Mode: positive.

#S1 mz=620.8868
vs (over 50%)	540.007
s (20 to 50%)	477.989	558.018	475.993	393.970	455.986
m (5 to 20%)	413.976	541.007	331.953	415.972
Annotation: Reads as inorganic or metal-containing ion. (p = 0.80). RT 0.9 min.

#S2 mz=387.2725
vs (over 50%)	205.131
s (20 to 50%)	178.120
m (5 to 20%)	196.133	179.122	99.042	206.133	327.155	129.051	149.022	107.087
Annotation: Ion formula C20H36N4NaO2+; adduct and structure open. A better scan would help confirm this. (p = 0.91). RT 3.7 min.
Fragment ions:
- 99.042 = C3H8NaO2+
- 107.087 = C8H11+
- 178.120 = C9H17NNaO+
- 205.131 = C10H18N2NaO+

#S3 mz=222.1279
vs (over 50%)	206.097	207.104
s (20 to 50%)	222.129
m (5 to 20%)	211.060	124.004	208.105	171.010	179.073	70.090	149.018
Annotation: Likely formula C16H15N ([M+H]+, ion C16H16N+). (p = 0.79). RT 4.2 min.
Fragment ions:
- 206.097 = C15H12N+ loss of CH4
- 222.129 = C16H16N+ precursor

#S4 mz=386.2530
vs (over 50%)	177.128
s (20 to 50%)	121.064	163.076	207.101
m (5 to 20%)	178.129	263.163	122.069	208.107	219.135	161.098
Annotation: Best ion formula, uncertain: C20H36NO6+. (p = 0.68). RT 5.3 min.
Structure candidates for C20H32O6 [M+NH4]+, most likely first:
- 0.14 Cc1cc(CCC(=O)OCCOCCOCCO)cc(C(C)(C)C)c1O
- 0.86 something else
Fragment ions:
- 121.064 = C8H9O+
- 161.098 = C11H13O+
- 163.076 = C10H11O2+
- 177.128 = C12H17O+
- 207.101 = C12H15O3+

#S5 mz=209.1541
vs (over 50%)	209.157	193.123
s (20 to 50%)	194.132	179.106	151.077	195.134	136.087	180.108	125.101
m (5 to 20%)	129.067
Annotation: Candidate ion formulas, none certain: C13H21O2+, score 0.44. RT 5.5 min.

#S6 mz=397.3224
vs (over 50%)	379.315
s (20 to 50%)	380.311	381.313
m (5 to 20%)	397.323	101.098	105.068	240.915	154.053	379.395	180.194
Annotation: Losses from the precursor: H2O to 379.315. Candidate ion formulas, none certain: C26H41N2O+, score 0.72. The first would be C26H40N2O as [M+H]+. RT 6.2 min.

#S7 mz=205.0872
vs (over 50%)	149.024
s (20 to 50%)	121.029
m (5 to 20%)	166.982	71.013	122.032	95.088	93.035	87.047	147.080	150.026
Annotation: Best ion formula, uncertain: C12H13O3+. (p = 0.87). RT 7.1 min.
Fragment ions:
- 71.013 = C3H3O2+
- 93.035 = C6H5O+
- 121.029 = C7H5O2+ loss of C5H8O
- 147.080 = C10H11O+ loss of C2H2O2
- 149.024 = C8H5O3+ loss of C4H8

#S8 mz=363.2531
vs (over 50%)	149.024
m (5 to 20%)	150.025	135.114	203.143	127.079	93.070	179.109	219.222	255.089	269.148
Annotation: [M+H]+ of C22H34O4; probably Diheptyl phthalate, CCCCCCCOC(=O)c1ccccc1C(=O)OCCCCCCC or a near isomer. Likely class: Benzene and substituted derivatives. (p = 0.90). RT 7.2 min.
Structure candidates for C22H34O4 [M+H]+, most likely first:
- 0.07 Diheptyl phthalate, CCCCCCCOC(=O)c1ccccc1C(=O)OCCCCCCC
- 0.06 Butyl decyl phthalate, CCCCCCCCCCOC(=O)c1ccccc1C(=O)OCCCC
- 0.04 Diisoheptyl phthalate, CC(C)CCCCOC(=O)c1ccccc1C(=O)OCCCCC(C)C
- 0.83 something else
Fragment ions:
- 93.070 = C7H9+
- 149.024 = C8H5O3+
- 203.143 = C14H19O+

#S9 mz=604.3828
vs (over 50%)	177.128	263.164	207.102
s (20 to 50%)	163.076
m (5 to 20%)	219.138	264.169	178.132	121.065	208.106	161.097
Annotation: Likely Cc1cc(CCC(=O)OCCOCCOCCOC(=O)CCc2cc(C)c(O)c(C(C)(C)C)c2)cc(C(C)(C)C)c1O (C34H50O8, [M+NH4]+). Likely class: Benzene and substituted derivatives. (p = 0.84). RT 7.2 min.
Structure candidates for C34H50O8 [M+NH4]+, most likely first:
- 0.84 Cc1cc(CCC(=O)OCCOCCOCCOC(=O)CCc2cc(C)c(O)c(C(C)(C)C)c2)cc(C(C)(C)C)c1O
- 0.16 something else
Fragment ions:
- 121.065 = C8H9O+
- 161.097 = C11H13O+
- 163.076 = C10H11O2+
- 177.128 = C12H17O+ from *Cc1cc(C)c(O)c(C(C)(C)C)c1
- 207.102 = C12H15O3+
- 219.138 = C14H19O2+ from *C(=O)CCc1cc(C)c(O)c(C(C)(C)C)c1
- 263.164 = C16H23O3+ from *CCOC(=O)CCc1cc(C)c(O)c(C(C)(C)C)c1

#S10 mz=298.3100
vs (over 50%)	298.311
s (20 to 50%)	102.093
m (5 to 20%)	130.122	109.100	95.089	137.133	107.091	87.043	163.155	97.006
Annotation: Best ion formula, uncertain: C19H40NO+. RT 7.6 min.

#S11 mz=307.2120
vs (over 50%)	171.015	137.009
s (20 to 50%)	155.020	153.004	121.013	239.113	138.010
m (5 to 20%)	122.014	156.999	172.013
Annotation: No confident match or formula. RT 7.7 min.

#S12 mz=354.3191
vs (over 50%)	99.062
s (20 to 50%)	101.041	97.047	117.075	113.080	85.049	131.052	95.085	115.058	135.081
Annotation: No annotation. RT 7.8 min.

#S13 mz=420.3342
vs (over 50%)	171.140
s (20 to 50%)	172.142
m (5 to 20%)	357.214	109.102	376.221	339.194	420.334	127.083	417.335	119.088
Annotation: Low-mass fragments fit 171.140 C10H19O2+, 109.102 C8H13+. Candidate ion formulas, none certain: C22H46NO6+, score 0.25. RT 8.3 min.

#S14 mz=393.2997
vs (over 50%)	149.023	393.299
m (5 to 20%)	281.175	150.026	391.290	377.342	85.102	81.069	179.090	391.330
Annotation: Best ion formula, uncertain: C24H41O4+. (p = 0.69). RT 8.4 min.
Fragment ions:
- 81.069 = C6H9+
- 85.102 = C6H13+
- 149.023 = C8H5O3+
- 281.175 = C16H25O4+
- 393.299 = C24H41O4+ precursor

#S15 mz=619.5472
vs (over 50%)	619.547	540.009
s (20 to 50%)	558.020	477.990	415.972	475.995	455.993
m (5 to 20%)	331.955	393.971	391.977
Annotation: Reads as inorganic or metal-containing ion. (p = 0.80). RT 8.4 min.

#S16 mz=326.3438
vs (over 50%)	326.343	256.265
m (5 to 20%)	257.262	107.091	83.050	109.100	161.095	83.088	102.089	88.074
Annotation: Best ion formula, uncertain: C21H44NO+. A better scan would help confirm this. RT 8.5 min.

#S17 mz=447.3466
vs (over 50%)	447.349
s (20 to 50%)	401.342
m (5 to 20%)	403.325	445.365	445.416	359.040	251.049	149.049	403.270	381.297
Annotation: Losses from the precursor: CH2O2 to 401.342. RT 8.6 min.

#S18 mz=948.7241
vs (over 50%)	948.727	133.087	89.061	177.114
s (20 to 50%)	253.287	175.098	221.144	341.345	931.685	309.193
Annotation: Low-mass fragments fit 89.061 C4H9O2+. Possible markers: 89.061 (polyethylene glycol unit). RT 8.6 min.

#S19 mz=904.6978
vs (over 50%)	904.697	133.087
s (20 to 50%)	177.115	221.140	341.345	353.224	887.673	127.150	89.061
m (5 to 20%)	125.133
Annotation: Best ion formula, uncertain: C46H98NO15+. (p = 0.78). RT 8.6 min.
Fragment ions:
- 89.061 = C4H9O2+
- 125.133 = C9H17+
- 133.087 = C6H13O3+
- 221.140 = C10H21O5+
- 341.345 = C22H45O2+
- 353.224 = C27H29+
- 887.673 = C46H95O15+ loss of NH3
- 904.697 = C46H98NO15+ precursor

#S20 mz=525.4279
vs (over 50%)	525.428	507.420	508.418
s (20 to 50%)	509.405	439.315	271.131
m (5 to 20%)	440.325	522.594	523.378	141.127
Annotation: Losses from the precursor: H2O to 507.420. RT 8.7 min.

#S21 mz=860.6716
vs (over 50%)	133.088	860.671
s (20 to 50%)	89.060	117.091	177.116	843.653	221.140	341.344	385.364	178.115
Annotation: Best ion formula, uncertain: C44H94NO14+. (p = 0.75). RT 8.7 min.
Fragment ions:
- 89.060 = C4H9O2+
- 117.091 = C6H13O2+
- 133.088 = C6H13O3+
- 221.140 = C10H21O5+
- 341.344 = C22H45O2+
- 860.671 = C44H94NO14+ precursor

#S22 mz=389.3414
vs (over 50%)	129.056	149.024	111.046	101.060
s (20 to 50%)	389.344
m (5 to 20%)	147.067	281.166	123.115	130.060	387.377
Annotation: Unknown. RT 8.7 min.

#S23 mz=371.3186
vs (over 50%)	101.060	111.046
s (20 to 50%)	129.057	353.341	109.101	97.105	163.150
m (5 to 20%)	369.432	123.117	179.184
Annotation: Low-mass fragments fit 163.150 C12H19+, 123.117 C9H15+, 111.046 C6H7O2+. RT 8.8 min.

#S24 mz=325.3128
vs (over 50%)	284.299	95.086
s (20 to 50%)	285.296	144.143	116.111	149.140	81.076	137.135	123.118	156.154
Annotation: Low-mass fragments fit 123.118 C9H15+, 95.086 C7H11+. RT 8.8 min.

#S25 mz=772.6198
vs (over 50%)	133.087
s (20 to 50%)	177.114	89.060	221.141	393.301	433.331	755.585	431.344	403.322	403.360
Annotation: Low-mass fragments fit 89.060 C4H9O2+. Possible markers: 89.060 (polyethylene glycol unit). RT 8.8 min.

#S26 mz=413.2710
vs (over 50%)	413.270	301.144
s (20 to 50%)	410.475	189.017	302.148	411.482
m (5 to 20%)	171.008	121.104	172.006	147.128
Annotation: Not annotated. RT 8.9 min.

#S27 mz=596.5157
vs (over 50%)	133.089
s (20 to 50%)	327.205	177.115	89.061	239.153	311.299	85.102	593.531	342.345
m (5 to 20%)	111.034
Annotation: Low-mass fragments fit 89.061 C4H9O2+, 85.102 C6H13+. Possible markers: 89.061 (polyethylene glycol unit). RT 9.0 min.

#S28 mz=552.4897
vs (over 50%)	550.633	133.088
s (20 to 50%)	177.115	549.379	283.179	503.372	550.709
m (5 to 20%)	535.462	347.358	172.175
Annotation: Losses from the precursor: NH3 to 535.462. RT 9.0 min.

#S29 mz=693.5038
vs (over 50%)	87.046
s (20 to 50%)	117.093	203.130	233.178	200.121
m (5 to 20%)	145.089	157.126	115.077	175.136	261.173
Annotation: Low-mass fragments fit 115.077 C6H11O2+, 87.046 C4H7O2+. RT 9.1 min.

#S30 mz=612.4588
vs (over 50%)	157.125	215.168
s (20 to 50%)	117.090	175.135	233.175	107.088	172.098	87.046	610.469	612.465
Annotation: Low-mass fragments fit 87.046 C4H7O2+. RT 9.2 min.

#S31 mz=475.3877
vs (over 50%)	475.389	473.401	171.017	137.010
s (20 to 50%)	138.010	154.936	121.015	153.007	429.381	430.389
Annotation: Losses from the precursor: CH2O2 to 429.381. RT 9.3 min.

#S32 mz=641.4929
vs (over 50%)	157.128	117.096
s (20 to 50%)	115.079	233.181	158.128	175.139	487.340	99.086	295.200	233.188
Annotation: Low-mass fragments fit 158.128 C7H16N3O+. RT 9.4 min.

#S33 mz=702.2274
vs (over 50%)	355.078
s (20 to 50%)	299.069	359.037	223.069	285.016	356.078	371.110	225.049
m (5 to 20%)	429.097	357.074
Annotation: Reads as siloxane background ion. (p = 0.95). RT 9.5 min.

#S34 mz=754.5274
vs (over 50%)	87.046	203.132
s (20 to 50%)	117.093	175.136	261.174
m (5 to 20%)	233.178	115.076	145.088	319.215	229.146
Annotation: Low-mass fragments fit 117.093 C6H13O2+. RT 9.5 min.

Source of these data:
MS platform: maXis
Sample metadata: method: RPLC positive mode, maXis impact HD; run type: blank
Study: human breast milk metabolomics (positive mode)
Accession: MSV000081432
